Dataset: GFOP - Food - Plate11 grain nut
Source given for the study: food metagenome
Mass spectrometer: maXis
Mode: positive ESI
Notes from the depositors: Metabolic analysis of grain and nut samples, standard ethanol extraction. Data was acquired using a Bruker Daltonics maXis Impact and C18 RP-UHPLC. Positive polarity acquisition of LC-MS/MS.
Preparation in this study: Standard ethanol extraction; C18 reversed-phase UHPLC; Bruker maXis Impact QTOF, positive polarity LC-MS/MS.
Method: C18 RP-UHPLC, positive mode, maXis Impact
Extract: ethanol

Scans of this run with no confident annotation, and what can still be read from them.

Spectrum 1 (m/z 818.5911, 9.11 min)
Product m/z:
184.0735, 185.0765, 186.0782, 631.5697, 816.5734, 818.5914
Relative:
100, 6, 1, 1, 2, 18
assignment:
C5H15NO4P+, -, -, -, -, C44H85NO10P+ (precursor)
ID: C44H85NO10P+; most likely C44H84NO10P as [M+H]+. No structure assigned. Class: Glycerophospholipids. Estimated probability 0.83.

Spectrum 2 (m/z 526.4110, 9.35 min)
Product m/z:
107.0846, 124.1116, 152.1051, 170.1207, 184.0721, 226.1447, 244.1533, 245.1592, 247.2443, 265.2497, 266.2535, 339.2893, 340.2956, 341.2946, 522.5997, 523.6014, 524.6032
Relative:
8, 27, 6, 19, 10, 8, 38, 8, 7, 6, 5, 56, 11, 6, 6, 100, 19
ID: Ion formula probably C30H56NO6+. This ion alone may not settle the call. Much of the strong signal is not assigned to this ion.

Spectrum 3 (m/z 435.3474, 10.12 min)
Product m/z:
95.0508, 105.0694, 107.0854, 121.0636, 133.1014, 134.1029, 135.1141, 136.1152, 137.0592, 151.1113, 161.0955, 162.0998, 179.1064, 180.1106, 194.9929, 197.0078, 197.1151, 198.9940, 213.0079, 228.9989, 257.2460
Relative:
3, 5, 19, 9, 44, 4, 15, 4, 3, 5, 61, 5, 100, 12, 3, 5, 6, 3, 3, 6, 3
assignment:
-, C8H9+, C8H11+, -, C10H13+, -, -, -, -, C10H15O+, C11H13O+, -, C11H15O2+, -, -, -, -, -, -, -, -
ID: [M+H]+ of C27H46O4; a weak lead is 3-O-palmitoylloliolide, CCCCCCCCCCCCCCCC(=O)OC1CC(C)(C)C2=CC(=O)OC2(C)C1 or something close to it. Estimated probability 0.51.
Ranked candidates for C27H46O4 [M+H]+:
  3-O-palmitoylloliolide, CCCCCCCCCCCCCCCC(=O)OC1CC(C)(C)C2=CC(=O)OC2(C)C1 0.51
  none of these 0.49

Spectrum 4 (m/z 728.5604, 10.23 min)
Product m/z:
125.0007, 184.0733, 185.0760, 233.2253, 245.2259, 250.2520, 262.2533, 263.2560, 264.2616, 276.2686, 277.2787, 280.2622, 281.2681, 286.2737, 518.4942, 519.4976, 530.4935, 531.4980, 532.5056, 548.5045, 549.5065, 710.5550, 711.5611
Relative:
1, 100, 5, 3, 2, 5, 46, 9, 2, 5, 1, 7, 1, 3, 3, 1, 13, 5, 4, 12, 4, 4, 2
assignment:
-, C5H15NO4P+, -, -, -, C17H32N+, C18H32N+, -, -, C19H34N+, -, -, -, -, -, -, C35H64NO2+, -, -, C35H66NO3+, -, -, -
ID: Ion formula probably C41H79NO7P+. Class: Glycerophospholipids. Estimated probability 0.80.

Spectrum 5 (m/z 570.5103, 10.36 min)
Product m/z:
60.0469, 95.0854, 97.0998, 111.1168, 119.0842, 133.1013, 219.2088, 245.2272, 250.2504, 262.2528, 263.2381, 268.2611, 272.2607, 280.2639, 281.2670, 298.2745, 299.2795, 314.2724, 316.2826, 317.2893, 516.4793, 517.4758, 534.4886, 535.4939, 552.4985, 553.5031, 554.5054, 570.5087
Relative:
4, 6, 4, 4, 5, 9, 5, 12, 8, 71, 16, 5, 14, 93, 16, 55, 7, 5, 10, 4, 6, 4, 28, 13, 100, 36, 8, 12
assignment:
-, C7H11+, -, -, -, C10H13+, -, C18H29+, -, C18H32N+, -, -, -, C18H34NO+, -, C18H36NO2+, -, -, -, -, -, -, C34H64NO3+ (2 H2O lost), -, C34H66NO4+ (H2O lost), -, -, C34H68NO5+ (precursor)
ID: C34H68NO5+; most likely C34H67NO5 as [M+H]+. No structure assigned. Estimated probability 0.99.

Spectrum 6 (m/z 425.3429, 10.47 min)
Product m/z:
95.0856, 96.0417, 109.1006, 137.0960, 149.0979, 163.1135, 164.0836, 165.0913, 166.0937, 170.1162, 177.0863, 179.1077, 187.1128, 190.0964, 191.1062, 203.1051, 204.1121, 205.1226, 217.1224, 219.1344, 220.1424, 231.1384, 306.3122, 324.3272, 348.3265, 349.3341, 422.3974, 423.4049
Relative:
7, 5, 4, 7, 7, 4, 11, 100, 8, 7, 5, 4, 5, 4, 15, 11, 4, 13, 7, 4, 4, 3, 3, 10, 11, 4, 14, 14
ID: By mass alone: 165.0913 C10H13O2+, 137.0960 C9H13O+, 95.0856 C7H11+. Ranked ion formulas (unconfirmed): C29H45O2+ (score 0.35, explains 44%). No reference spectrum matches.

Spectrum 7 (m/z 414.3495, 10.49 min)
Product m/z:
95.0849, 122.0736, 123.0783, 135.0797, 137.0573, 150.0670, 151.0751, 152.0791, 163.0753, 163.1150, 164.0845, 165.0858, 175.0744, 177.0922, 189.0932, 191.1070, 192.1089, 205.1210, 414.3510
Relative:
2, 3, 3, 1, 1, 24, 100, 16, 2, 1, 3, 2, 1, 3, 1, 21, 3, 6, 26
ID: Ranked ion formulas (unconfirmed): C24H49NO2P+ (score 0.10, explains 48%). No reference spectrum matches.

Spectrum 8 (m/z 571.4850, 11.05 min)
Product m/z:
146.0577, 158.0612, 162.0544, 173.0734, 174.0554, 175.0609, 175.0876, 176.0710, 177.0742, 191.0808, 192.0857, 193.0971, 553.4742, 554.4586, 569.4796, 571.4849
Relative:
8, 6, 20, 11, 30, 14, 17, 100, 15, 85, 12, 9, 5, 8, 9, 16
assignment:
-, -, C9H8NO2+, -, C10H8NO2+, -, -, C10H10NO2+, -, C10H11N2O2+, -, C10H13N2O2+, C36H61N2O2+ (H2O lost), -, -, -
ID: C36H63N2O3+; most likely C36H62N2O3 as [M+H]+. No structure assigned. Estimated probability 0.78.
Ranked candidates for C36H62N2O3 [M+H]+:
  CCCCCCCCCCCCCCCCCCCCCCCCCC(=O)NCCc1c[nH]c2ccc(O)c(O)c12 (in silico) 0.11
  CCCCCCCCCCCCCCCCCCCCCCCCCC(=O)NCCc1c[nH]c2cc(O)c(O)cc12 (in silico) 0.08
  CCCCCCCCCCCCCCCCCCCCCCCCCC(=O)NCCc1c[nH]c2c(O)cc(O)cc12 (in silico) 0.03
  none of these 0.78

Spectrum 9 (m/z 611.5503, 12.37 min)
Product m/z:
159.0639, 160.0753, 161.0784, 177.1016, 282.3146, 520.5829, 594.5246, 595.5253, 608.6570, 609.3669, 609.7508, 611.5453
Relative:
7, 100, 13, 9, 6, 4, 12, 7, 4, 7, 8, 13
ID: Ranked ion formulas (unconfirmed): C40H71N2O2+ (score 0.81, explains 51%). If C40H71N2O2+: fragments: 594.5246 C40H68NO2+, 282.3146 C19H40N+, 177.1016 C10H13N2O+, 160.0753 C10H10NO+. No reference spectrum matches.
